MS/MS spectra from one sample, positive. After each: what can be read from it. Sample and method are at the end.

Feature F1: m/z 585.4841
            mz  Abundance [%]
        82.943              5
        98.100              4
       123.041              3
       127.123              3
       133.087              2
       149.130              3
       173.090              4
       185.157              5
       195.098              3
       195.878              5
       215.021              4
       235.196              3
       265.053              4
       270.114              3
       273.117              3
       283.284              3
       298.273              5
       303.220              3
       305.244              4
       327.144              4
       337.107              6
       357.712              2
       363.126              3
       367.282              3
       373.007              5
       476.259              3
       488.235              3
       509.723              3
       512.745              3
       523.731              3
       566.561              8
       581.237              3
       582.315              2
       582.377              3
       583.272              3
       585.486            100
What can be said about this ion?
Best ion formula, uncertain: C36H66NaO4+. Another ion of the same compound would help confirm this. RT = 8.6 min

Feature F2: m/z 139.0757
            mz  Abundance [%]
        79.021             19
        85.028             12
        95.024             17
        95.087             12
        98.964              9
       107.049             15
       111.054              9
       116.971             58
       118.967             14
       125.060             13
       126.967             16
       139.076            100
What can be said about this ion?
Likely formula C8H10O2 ([M+H]+, ion C8H11O2+). RT = 8.6 min

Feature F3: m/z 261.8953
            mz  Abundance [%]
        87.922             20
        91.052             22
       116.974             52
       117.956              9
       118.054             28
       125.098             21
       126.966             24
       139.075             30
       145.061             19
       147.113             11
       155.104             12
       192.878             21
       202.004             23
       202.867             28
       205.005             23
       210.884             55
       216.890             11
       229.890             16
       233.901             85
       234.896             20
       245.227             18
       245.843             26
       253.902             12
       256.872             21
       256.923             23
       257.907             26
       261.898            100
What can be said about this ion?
Likely inorganic or metal-containing ion. RT = 8.7 min

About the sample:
Instrument: maXis
Study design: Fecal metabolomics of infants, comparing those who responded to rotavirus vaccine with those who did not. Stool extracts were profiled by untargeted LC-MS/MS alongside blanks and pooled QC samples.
Run type: blank
Study: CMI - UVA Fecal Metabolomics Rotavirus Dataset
